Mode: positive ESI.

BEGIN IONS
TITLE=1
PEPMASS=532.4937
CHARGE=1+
269.2474 999 C17H33O2+
297.2783 197
251.2370 159 C17H31O+
87.0442 90 C4H7O2+
95.0856 73 C7H11+
81.0701 58 C6H9+
71.0859 56 C5H11+
89.0598 56
107.0704 52 C4H11O3+
57.0704 49 C4H9+
121.1013 46
85.1014 45 C6H13+
109.1013 40 C8H13+
270.2507 40
END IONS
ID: Best ion formula, uncertain: C31H66NO5+. This ion alone may not settle the call. (p = 0.71). Retention time: 405 s.

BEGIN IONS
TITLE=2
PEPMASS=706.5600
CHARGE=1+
361.2381 999 C22H33O4+
81.0702 674 C6H9+
95.0857 674 C7H11+
299.2578 603 C18H35O3+
119.0858 534 C9H11+
183.1018 465 C10H15O3+
109.1012 450 C8H13+
145.1014 447 C11H13+
93.0701 436 C7H9+
135.1170 434
109.0648 433 C7H9O+
285.2423 415 C17H33O3+
107.0856 407 C8H11+
133.1013 398
END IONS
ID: Best ion formula, uncertain: C42H76NO7+. This ion alone may not settle the call. (p = 0.77). Retention time: 410 s.

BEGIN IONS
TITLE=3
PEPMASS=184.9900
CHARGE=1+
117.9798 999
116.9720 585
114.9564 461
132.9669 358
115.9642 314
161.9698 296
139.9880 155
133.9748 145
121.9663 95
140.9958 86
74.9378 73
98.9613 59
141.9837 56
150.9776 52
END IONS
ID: Reads as inorganic or metal-containing ion. (p = 0.80). Retention time: 406 s.

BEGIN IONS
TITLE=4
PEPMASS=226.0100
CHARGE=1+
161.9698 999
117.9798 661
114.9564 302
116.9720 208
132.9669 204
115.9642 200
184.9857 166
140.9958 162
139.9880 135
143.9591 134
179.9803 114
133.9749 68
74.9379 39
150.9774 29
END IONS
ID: Reads as inorganic or metal-containing ion. (p = 0.80). Retention time: 406 s.

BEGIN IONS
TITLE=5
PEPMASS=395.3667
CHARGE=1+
395.3679 999 C29H47+ precursor
145.1013 660 C11H13+
81.0701 649 C6H9+
159.1171 554 C12H15+
133.1012 408
95.0857 383 C7H11+
147.1170 357
71.0859 267 C5H11+
57.0704 250 C4H9+
69.0703 247 C5H9+
109.1013 232 C8H13+
107.0856 204 C8H11+
85.1014 197 C6H13+
131.0856 190 C10H11+
END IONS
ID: Ion C29H47+, likely [M+H-2H2O]+ of C29H50O2; structure open. Class: Steroids and steroid derivatives. (p = 0.86). Retention time: 412 s.

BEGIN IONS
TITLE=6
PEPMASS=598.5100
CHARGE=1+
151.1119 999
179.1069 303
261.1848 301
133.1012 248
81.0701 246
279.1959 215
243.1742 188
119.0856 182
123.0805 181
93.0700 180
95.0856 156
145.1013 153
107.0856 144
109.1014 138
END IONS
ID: Low-mass fragments fit 151.1119 C10H15O+, 145.1013 C11H13+, 119.0856 C9H11+, 109.1014 C8H13+, 107.0856 C8H11+, 95.0856 C7H11+, 93.0700 C7H9+, 81.0701 C6H9+. Retention time: 406 s.

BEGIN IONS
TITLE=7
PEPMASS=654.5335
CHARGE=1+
151.1121 999 C10H15O+
99.0442 924 C5H7O2+
81.0701 564 C6H9+
183.1022 521 C10H15O3+
93.0700 491 C7H9+
95.0856 491 C7H11+
167.1071 481 C10H15O2+
107.0857 433 C8H11+
109.0650 408 C7H9O+
119.0856 401 C9H11+
111.0805 397 C7H11O+
133.1015 376
137.0961 376 C9H13O+
207.1380 374 C13H19O2+
END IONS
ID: Ion C38H72NO7+, likely [M+NH4]+ of C38H68O7; structure open. (p = 0.80). Retention time: 409 s.

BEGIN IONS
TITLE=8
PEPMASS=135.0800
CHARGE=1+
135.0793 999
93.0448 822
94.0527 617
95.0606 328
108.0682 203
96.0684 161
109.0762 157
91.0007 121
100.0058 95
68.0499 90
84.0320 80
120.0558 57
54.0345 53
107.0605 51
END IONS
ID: Best ion formula, uncertain: C9H11O+. May be an in-source fragment. Some main peaks are unassigned, so the spectrum may be mixed. Retention time: 406 s.

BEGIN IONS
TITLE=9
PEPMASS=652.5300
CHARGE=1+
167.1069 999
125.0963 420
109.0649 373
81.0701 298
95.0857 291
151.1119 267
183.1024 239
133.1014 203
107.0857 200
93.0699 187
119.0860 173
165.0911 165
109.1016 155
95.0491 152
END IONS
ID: Tentative formulas, best first: C42H70NO4+ (score 0.81, explains 100%). If right, neutral C42H66O4, [M+NH4]+. Assuming C42H70NO4+: fragment formulas: 183.1024 C10H15O3+, 167.1069 C10H15O2+, 165.0911 C10H13O2+, 151.1119 C10H15O+, 119.0860 C9H11+, 109.1016 C8H13+, 109.0649 C7H9O+, 107.0857 C8H11+, 95.0857 C7H11+, 95.0491 C6H7O+, 93.0699 C7H9+, 81.0701 C6H9+. Retention time: 412 s.

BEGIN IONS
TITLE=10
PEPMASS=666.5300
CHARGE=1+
81.0702 999 C6H9+
99.0442 985 C5H7O2+
167.1070 776 C10H15O2+
149.0963 766 C10H13O+
183.1020 745 C10H15O3+
293.1750 718 C17H25O4+
95.0856 713 C7H11+
195.1017 682 C11H15O3+
107.0855 635 C8H11+
119.0858 590 C9H11+
93.0700 563 C7H9+
165.0912 547 C10H13O2+
95.0493 537 C6H7O+
125.0963 528
END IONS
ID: Best ion formula, uncertain: C39H72NO7+. This scan alone may not settle the call. (p = 0.87). Retention time: 409 s.

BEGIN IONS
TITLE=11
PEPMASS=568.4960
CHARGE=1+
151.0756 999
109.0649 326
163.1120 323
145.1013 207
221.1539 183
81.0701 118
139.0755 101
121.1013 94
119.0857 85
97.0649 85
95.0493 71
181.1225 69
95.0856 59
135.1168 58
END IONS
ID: Tentative formulas, best first: C34H66NO5+ (score 0.41, explains 100%). Low-mass fragments fit 163.1120 C11H15O+, 145.1013 C11H13+, 119.0857 C9H11+, 109.0649 C7H9O+, 97.0649 C6H9O+, 95.0856 C7H11+, 95.0493 C6H7O+, 81.0701 C6H9+. Retention time: 408 s.

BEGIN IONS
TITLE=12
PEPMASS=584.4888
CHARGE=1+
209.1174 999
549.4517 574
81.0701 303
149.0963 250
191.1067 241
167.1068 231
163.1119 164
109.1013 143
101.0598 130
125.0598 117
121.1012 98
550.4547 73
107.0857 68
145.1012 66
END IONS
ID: Tentative formulas, best first: C34H66NO6+ (score 0.86, explains 97%). If right, neutral C34H62O6, [M+NH4]+. Assuming C34H66NO6+: assigned ions: 549.4517 C34H61O5+, 209.1174 C12H17O3+, 191.1067 C12H15O2+, 167.1068 C10H15O2+, 163.1119 C11H15O+, 149.0963 C10H13O+, 145.1012 C11H13+, 125.0598 C7H9O2+, 109.1013 C8H13+, 107.0857 C8H11+, 101.0598 C5H9O2+, 81.0701 C6H9+. Mass differences fit H2O + NH3 to 549.4517. Retention time: 413 s.

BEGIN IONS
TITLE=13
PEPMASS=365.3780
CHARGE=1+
365.3784 999 C25H49O+ precursor
71.0495 306 C4H7O+
95.0857 228 C7H11+
81.0702 220 C6H9+
57.0704 188 C4H9+
71.0859 159 C5H11+
109.1014 116 C8H13+
67.0546 115 C5H7+
69.0702 106 C5H9+
97.1012 103 C7H13+
83.0858 94 C6H11+
85.1013 82 C6H13+
55.0548 62 C4H7+
123.1166 55 C9H15+
END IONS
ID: Best ion formula, uncertain: C25H49O+. (p = 0.89). Retention time: 412 s.
Structure candidates for C25H48O [M+H]+, most likely first: CCCCCCCCCCCCCCCCCCCCCC=CC(C)=O (in silico) 8%; CC=CC(=O)CCCCCCCCCCCCCCCCCCCCC (in silico) 4%; not listed 88%

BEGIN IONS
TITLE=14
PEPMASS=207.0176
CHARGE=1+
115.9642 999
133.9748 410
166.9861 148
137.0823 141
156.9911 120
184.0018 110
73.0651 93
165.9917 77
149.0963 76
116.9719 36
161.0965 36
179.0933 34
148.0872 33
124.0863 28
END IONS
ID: Reads as inorganic or metal-containing ion. This scan alone may not settle the call. (p = 0.78). Retention time: 407 s.

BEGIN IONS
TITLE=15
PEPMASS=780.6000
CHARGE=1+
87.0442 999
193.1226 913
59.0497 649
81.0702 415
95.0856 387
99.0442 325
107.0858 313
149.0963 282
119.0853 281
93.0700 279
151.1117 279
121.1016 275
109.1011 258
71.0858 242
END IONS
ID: Low-mass fragments fit 149.0963 C10H13O+, 119.0853 C9H11+, 109.1011 C8H13+, 107.0858 C8H11+, 99.0442 C5H7O2+, 95.0856 C7H11+, 93.0700 C7H9+, 87.0442 C4H7O2+, 81.0702 C6H9+, 71.0858 C5H11+, 59.0497 C3H7O+. Retention time: 412 s.

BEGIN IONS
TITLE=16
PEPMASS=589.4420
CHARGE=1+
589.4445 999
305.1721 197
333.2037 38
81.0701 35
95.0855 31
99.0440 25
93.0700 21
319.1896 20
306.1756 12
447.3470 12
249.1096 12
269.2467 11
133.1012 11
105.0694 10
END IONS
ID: Tentative formulas, best first: C31H61N2O8+ (score 0.37, explains 96%). Low-mass fragments fit 105.0694 C8H9+, 95.0855 C7H11+, 93.0700 C7H9+, 81.0701 C6H9+. Retention time: 412 s.

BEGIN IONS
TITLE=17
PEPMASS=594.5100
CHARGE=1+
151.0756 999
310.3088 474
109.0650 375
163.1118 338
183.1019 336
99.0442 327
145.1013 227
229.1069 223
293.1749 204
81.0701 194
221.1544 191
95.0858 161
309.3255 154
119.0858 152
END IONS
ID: Low-mass fragments fit 145.1013 C11H13+, 119.0858 C9H11+, 109.0650 C7H9O+, 99.0442 C5H7O2+, 95.0858 C7H11+, 81.0701 C6H9+. Retention time: 409 s.

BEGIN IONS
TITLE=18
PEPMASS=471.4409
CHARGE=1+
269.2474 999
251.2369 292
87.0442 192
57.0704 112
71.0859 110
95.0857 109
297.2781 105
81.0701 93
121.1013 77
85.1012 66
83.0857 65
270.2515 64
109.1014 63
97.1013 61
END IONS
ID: Tentative formulas, best first: C29H59O4+ (score 0.87, explains 89%). If right, neutral C29H58O4, [M+H]+. Assuming C29H59O4+: assigned ions: 297.2781 C19H37O2+, 269.2474 C17H33O2+, 251.2369 C17H31O+, 109.1014 C8H13+, 97.1013 C7H13+, 95.0857 C7H11+, 87.0442 C4H7O2+, 85.1012 C6H13+, 83.0857 C6H11+, 81.0701 C6H9+, 71.0859 C5H11+, 57.0704 C4H9+. Retention time: 407 s.

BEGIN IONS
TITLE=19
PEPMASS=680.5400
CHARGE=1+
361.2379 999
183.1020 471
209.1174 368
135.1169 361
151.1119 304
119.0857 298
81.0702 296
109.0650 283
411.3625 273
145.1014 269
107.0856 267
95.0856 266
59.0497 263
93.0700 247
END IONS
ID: Tentative formulas, best first: C35H74N3O9+ (score 0.28, explains 95%). Low-mass fragments fit 151.1119 C10H15O+, 145.1014 C11H13+, 119.0857 C9H11+, 109.0650 C7H9O+, 107.0856 C8H11+, 95.0856 C7H11+, 93.0700 C7H9+, 81.0702 C6H9+, 59.0497 C3H7O+. Retention time: 410 s.

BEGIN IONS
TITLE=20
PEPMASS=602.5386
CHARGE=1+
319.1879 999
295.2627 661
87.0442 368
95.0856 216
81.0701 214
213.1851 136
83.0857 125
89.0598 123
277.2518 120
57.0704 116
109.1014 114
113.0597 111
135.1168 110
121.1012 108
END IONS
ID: Low-mass fragments fit 109.1014 C8H13+, 95.0856 C7H11+, 89.0598 C4H9O2+, 87.0442 C4H7O2+, 83.0857 C6H11+, 81.0701 C6H9+, 57.0704 C4H9+. Retention time: 405 s.

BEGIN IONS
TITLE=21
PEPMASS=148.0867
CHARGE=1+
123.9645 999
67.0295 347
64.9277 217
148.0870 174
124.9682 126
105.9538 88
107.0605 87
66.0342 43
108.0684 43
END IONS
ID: Best ion formula, uncertain: C8H10N3+. Some main peaks are unassigned, so the spectrum may be mixed. Retention time: 407 s.

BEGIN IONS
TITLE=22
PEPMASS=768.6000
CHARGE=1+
260.2371 999 C18H30N+
95.0857 885 C7H11+
81.0702 692 C6H9+
107.0856 545 C8H11+
109.1014 522 C8H13+
95.0492 442 C6H7O+
93.0699 441 C7H9+
57.0704 437 C4H9+
99.0441 420 C5H7O2+
227.1275 417 C12H19O4+
125.0962 400
119.0856 386 C9H11+
121.1015 381
123.0804 373
END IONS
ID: Tentatively the lipid HexCer 38:3;O3 (C44H81NO9, [M+H]+). This scan alone may not settle the call. (p = 0.72). Retention time: 410 s.

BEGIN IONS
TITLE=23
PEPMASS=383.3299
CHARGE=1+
383.3313 999 C27H43O+ precursor
87.0443 358
81.0701 214 C6H9+
95.0856 80 C7H11+
247.2423 79 C18H31+
109.1015 52 C8H13+
69.0703 46 C5H9+
135.1169 45
107.0492 43 C7H7O+
163.1485 41 C12H19+
59.0496 40 C3H7O+
57.0704 34 C4H9+
121.1012 32
175.1117 32 C12H15O+
END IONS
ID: Composition C27H43O+; not identified further. Class: Steroids and steroid derivatives. (p = 0.94). Retention time: 408 s.
Structure candidates for C27H42O [M+H]+, most likely first: 3,5-cholestadien-7-one, CC(C)CCCC(C)C1CCC2C3C(=O)C=C4C=CCCC4(C)C3CCC12C 21%; Cholest-4,6-Dien-3-One, CC(C)CCCC(C)C1CCC2C3C=CC4=CC(=O)CCC4(C)C3CCC12C 10%; not listed 69%

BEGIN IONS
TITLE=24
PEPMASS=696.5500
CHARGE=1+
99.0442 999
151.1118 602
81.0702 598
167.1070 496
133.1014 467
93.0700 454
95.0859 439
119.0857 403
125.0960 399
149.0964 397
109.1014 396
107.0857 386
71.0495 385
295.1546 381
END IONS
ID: Low-mass fragments fit 149.0964 C10H13O+, 119.0857 C9H11+, 109.1014 C8H13+, 107.0857 C8H11+, 99.0442 C5H7O2+, 95.0859 C7H11+, 93.0700 C7H9+, 81.0702 C6H9+, 71.0495 C4H7O+. Retention time: 411 s.

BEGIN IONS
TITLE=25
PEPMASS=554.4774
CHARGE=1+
99.0442 999 C5H7O2+
211.1330 825 C12H19O3+
193.1225 807 C12H17O2+
175.1119 586 C12H15O+
133.1012 493
101.0598 432 C5H9O2+
113.0598 327 C6H9O2+
85.0650 323 C5H9O+
147.1169 191
129.0546 167 C6H9O3+
151.1119 152 C10H15O+
55.0548 137 C4H7+
105.0700 131 C8H9+
157.1015 130 C12H13+
END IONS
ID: Composition C33H64NO5+; not identified further. Class: Carboxylic acids and derivatives. This scan alone may not settle the call. (p = 0.91). Retention time: 411 s.

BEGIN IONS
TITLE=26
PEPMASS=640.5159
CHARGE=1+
293.1746 999 C17H25O4+
195.1017 575 C11H15O3+
167.1069 551 C10H15O2+
183.1017 524 C10H15O3+
149.0963 509 C10H13O+
229.1073 424 C11H17O5+
275.1642 345 C17H23O3+
137.0963 270 C9H13O+
99.0442 244 C5H7O2+
81.0702 224 C6H9+
83.0494 215 C5H7O+
165.0914 207 C10H13O2+
109.0649 191 C7H9O+
123.0806 163
END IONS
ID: Best ion formula, uncertain: C37H70NO7+. This ion alone may not settle the call. (p = 0.58). Retention time: 411 s.

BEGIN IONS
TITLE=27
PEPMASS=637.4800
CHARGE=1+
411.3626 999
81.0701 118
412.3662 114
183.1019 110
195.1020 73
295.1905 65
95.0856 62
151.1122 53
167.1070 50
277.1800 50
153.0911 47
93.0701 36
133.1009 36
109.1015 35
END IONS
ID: Tentative formulas, best first: C36H65N2O7+ (score 0.25, explains 100%); C41H65O5+ (score 0.09, explains 94%). Low-mass fragments fit 151.1122 C10H15O+, 95.0856 C7H11+, 81.0701 C6H9+. Retention time: 411 s.

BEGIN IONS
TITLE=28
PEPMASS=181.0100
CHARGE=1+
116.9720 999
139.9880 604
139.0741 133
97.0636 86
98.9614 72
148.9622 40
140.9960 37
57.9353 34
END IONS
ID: Reads as inorganic or metal-containing ion. This scan alone may not settle the call. (p = 0.78). Retention time: 408 s.

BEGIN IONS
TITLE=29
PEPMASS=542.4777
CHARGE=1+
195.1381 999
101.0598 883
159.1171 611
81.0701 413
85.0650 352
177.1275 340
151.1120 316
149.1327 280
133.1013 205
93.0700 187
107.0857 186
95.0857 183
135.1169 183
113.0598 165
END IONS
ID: Tentative formulas, best first: C32H64NO5+ (score 0.89, explains 100%). If right, neutral C32H60O5, [M+NH4]+. Assuming C32H64NO5+: main product ions: 195.1381 C12H19O2+, 177.1275 C12H17O+, 159.1171 C12H15+, 151.1120 C10H15O+, 149.1327 C11H17+, 113.0598 C6H9O2+, 107.0857 C8H11+, 101.0598 C5H9O2+, 95.0857 C7H11+, 93.0700 C7H9+, 85.0650 C5H9O+, 81.0701 C6H9+. Retention time: 408 s.

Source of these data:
Organism: Homo sapiens
Instrument: Q Exactive
Clinical group: healthy
Extract: ethanol-water (9:1)
Method: C18 positive ESI, Q Exactive
Material: oral cavity
Project: Amerindians UrbanizationGradient
Tags: feces, urine, skin, urban
